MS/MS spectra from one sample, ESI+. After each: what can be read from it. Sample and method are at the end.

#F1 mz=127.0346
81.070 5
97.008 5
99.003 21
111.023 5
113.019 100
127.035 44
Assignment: Neutral losses: C2H4 to 99.003. Retention time: 1.6 min.

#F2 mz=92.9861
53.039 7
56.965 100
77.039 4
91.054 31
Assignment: Neutral losses: 2 H2O to 56.965. Retention time: 1.6 min.

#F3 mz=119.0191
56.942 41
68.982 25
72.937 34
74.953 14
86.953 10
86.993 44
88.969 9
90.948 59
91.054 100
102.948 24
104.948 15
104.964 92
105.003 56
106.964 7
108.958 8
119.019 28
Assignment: Reads as inorganic or metal-containing ion. A better scan would help confirm this. Confidence 0.78. Retention time: 1.6 min.

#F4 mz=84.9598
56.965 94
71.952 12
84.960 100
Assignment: Reads as inorganic or metal-containing ion. A better scan would help confirm this. Confidence 0.77. Retention time: 1.7 min.

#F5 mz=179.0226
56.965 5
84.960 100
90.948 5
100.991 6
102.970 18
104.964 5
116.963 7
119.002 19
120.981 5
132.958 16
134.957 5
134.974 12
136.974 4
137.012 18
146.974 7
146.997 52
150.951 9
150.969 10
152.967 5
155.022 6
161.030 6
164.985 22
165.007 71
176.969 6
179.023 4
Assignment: Probably not a sample metabolite as such: calcium adduct ion, CaC4H11O5+. Confidence 0.83. Retention time: 1.7 min.

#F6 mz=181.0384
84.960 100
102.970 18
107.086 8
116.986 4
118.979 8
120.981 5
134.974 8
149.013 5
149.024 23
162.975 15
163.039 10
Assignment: Reads as inorganic or metal-containing ion. Confidence 0.80. Retention time: 1.6 min.

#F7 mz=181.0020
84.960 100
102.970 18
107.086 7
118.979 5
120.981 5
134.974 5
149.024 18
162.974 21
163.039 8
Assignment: Reads as inorganic or metal-containing ion. Confidence 0.80. Retention time: 1.7 min.

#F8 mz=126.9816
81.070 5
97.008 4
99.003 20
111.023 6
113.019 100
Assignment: Probably not a sample metabolite as such: copper adduct ion, CuC2H8O2+. A better scan would help confirm this. Confidence 0.82. Retention time: 1.7 min.

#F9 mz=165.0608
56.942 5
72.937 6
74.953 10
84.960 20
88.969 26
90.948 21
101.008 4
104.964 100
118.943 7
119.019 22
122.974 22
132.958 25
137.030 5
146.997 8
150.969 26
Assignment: Probably not a sample metabolite as such: magnesium adduct ion, MgC4H13O5+. A better scan would help confirm this. Confidence 0.92. Retention time: 1.6 min.

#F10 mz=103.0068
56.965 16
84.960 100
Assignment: Probably not a sample metabolite as such: calcium adduct ion, CaC2H7O2+. Confidence 0.74. Retention time: 1.6 min.

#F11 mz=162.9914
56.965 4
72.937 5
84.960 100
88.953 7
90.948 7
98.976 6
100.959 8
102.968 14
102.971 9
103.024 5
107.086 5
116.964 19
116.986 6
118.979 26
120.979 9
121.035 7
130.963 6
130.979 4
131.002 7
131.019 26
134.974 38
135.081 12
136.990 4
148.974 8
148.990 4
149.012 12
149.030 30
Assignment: Probably not a sample metabolite as such: calcium adduct ion, CaC4H6NO2Na+. Confidence 0.54. Retention time: 1.6 min.

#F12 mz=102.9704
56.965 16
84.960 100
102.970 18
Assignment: Reads as inorganic or metal-containing ion. Confidence 0.80. Retention time: 1.6 min.

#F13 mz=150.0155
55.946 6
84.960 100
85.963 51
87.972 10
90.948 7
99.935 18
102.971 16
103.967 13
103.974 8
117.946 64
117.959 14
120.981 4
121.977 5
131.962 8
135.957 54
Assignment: Reads as inorganic or metal-containing ion. Confidence 0.80. Retention time: 1.7 min.

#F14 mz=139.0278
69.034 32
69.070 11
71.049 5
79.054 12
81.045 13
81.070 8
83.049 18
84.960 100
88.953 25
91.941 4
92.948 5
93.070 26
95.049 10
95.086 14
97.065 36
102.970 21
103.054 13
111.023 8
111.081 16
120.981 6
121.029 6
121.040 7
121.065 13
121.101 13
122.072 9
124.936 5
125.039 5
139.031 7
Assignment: Reads as inorganic or metal-containing ion. A better scan would help confirm this. Confidence 0.78. Retention time: 1.6 min.

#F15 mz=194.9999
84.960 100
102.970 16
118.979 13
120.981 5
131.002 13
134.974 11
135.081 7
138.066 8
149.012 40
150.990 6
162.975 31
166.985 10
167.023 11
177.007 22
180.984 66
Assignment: Reads as inorganic or metal-containing ion. Confidence 0.80. Retention time: 1.7 min.

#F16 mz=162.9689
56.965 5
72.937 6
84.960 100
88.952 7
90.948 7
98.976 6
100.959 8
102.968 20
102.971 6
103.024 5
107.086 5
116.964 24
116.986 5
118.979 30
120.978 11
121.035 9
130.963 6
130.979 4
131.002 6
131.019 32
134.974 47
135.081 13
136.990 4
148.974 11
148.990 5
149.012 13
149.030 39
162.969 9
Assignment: Reads as inorganic or metal-containing ion. Confidence 0.80. Retention time: 1.6 min.

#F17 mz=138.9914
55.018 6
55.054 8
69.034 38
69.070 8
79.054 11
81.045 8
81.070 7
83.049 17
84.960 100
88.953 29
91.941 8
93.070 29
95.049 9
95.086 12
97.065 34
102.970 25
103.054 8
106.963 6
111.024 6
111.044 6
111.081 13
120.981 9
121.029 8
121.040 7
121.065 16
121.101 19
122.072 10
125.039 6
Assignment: Probably not a sample metabolite as such: calcium adduct ion, CaCH7O5+. Confidence 0.50. Retention time: 1.6 min.

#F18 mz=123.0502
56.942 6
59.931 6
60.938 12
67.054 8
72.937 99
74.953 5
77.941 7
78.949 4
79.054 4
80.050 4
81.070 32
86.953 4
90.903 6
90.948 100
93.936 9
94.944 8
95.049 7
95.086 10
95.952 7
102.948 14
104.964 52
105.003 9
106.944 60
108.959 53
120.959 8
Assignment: No confident match or formula. Retention time: 1.7 min.

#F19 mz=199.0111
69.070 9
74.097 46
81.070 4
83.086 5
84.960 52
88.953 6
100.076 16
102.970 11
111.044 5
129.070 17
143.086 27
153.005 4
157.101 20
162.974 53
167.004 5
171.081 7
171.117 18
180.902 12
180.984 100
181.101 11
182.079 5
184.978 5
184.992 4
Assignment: Not annotated. Retention time: 1.6 min.

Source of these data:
Instrument: Q Exactive HF
Material: river surface water
Setting: river, Luxembourg monitoring
Method: LC-HRMS Q Exactive HF, positive mode
Extract: solid-phase extraction (HLB disk), acetonitrile/water 10:90
Data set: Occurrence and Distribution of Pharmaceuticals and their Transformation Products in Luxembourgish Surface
